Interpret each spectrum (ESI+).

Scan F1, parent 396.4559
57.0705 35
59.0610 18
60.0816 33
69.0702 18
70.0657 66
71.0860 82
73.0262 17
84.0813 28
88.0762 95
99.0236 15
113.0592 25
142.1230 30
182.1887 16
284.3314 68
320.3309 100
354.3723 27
Fragments with one fitting formula: 142.1230 C8H16NO+, 88.0762 C4H10NO+, 71.0860 C5H11+, 70.0657 C4H8N+, 57.0705 C4H9+. No formula scored well. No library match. Elutes at 568 s.

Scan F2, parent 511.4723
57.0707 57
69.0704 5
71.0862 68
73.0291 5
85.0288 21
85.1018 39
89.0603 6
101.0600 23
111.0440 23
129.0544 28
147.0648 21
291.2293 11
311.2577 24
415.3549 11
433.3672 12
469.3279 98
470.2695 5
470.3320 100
Composition C32H63O4+; not identified further. (p = 0.99). Elutes at 569 s.

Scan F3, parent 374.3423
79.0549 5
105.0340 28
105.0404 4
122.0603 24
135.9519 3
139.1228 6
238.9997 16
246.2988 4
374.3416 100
[M+H]+ of C25H43NO; probably N-octadecylbenzamide, CCCCCCCCCCCCCCCCCCNC(=O)c1ccccc1 or a near isomer. Likely class: Benzene and substituted derivatives. (p = 0.72). Elutes at 565 s.
Possible structures for C25H43NO [M+H]+ (probability): 72% N-octadecylbenzamide, CCCCCCCCCCCCCCCCCCNC(=O)c1ccccc1; 28% not listed

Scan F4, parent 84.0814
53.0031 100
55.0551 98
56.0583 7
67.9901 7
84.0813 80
Tentative composition C5H10N+. Elutes at 576 s.

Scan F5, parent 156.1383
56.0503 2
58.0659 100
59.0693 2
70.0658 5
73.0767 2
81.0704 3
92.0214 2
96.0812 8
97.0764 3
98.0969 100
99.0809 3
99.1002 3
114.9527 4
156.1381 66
Tentatively Triacetonamine, CC1(C)CC(=O)CC(C)(C)N1 (C9H17NO, [M+H]+). (p = 0.66). Elutes at 581 s.
Possible structures for C9H17NO [M+H]+ (probability): 66% Triacetonamine, CC1(C)CC(=O)CC(C)(C)N1; 34% not listed

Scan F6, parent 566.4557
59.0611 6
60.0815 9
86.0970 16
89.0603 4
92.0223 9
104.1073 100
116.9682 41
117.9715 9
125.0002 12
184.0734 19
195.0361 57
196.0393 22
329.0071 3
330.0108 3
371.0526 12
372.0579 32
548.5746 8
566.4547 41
Likely the lipid LPC O-22:0 (C30H64NO6P, [M+H]+). Elutes at 566 s.

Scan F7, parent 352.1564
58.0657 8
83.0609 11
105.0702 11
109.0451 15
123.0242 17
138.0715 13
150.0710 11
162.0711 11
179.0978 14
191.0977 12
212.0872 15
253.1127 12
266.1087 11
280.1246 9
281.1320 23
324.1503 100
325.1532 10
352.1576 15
Fragments with one fitting formula: 105.0702 C8H9+, 83.0609 C4H7N2+, 58.0657 C3H8N+. No formula scored well. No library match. Elutes at 571 s.

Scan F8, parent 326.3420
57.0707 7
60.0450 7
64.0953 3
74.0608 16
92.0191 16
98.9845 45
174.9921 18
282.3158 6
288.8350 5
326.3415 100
Tentative composition C21H44NO+. This scan alone may not settle the call. Elutes at 581 s.

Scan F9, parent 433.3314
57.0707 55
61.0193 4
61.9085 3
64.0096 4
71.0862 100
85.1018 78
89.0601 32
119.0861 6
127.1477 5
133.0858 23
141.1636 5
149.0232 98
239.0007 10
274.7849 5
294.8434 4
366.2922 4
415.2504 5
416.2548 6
Ion C27H45O4+, likely [M+H]+ of C27H44O4; structure open. (p = 0.89). Elutes at 580 s.
Possible structures for C27H44O4 [M+H]+ (probability): 14% CC(C)CCCCCCCOC(=O)c1ccccc1C(=O)OCCCCCCC(C)C; 9% 2-O-decyl 1-O-nonyl benzene-1,2-dicarboxylate, CCCCCCCCCCOC(=O)c1ccccc1C(=O)OCCCCCCCCC; 77% not listed

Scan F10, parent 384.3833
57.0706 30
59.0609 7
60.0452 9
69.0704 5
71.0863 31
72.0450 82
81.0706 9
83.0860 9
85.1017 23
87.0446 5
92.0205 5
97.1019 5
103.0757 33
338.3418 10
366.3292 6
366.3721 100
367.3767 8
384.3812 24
Ion C24H50NO2+, likely [M+H]+ of C24H49NO2; structure open. (p = 0.78). Elutes at 574 s.

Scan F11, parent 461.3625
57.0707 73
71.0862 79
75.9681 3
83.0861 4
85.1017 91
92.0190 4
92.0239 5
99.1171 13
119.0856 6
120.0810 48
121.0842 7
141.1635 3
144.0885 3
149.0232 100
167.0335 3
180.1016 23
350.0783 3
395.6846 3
Fragments with one fitting formula: 149.0232 C8H5O3+, 99.1171 C7H15+, 85.1017 C6H13+, 71.0862 C5H11+. Tentative formulas, best first: C29H49O4+ (47% of fragment height). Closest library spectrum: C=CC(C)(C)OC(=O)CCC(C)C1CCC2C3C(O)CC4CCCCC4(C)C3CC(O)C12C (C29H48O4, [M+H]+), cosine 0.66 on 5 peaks; too weak to name it. Elutes at 568 s.

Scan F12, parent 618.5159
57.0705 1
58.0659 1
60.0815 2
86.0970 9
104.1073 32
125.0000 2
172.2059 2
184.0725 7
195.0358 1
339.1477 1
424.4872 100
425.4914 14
Fragments with one fitting formula: 104.1073 C5H14NO+, 86.0970 C5H12N+. No formula scored well. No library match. Elutes at 576 s.

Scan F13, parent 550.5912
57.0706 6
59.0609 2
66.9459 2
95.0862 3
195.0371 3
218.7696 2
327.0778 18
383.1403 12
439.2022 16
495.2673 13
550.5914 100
Fragments with one fitting formula: 95.0862 C7H11+, 59.0609 C2H7N2+. No formula scored well. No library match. Elutes at 578 s.

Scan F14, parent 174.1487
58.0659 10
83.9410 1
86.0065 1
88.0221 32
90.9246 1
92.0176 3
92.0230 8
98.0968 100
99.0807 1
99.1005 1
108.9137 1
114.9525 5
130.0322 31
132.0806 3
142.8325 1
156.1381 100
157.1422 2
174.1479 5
Losses from the precursor: H2O to 156.1381. Composition C9H20NO2+; not identified further. (p = 1.00). Elutes at 571 s.
Possible structures for C9H21NO3 [M+H-H2O]+ (probability): 30% Triisopropanolamine, CC(O)CN(CC(C)O)CC(C)O; 70% not listed

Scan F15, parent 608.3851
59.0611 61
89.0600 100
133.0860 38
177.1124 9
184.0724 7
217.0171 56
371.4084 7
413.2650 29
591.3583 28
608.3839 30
[M+NH4]+ of C26H54O14; probably HO-PEG13-OH, OCCOCCOCCOCCOCCOCCOCCOCCOCCOCCOCCOCCOCCO or a near isomer. (p = 0.83). Elutes at 581 s.
Possible structures for C26H54O14 [M+NH4]+ (probability): 45% HO-PEG13-OH, OCCOCCOCCOCCOCCOCCOCCOCCOCCOCCOCCOCCOCCO; 55% not listed

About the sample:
Organism or sample type: Homo sapiens
Instrument: Q-Exactive MS
Study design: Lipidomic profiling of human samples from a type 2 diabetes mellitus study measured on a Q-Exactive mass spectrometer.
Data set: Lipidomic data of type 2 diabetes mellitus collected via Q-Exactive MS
Tags: metabolomics
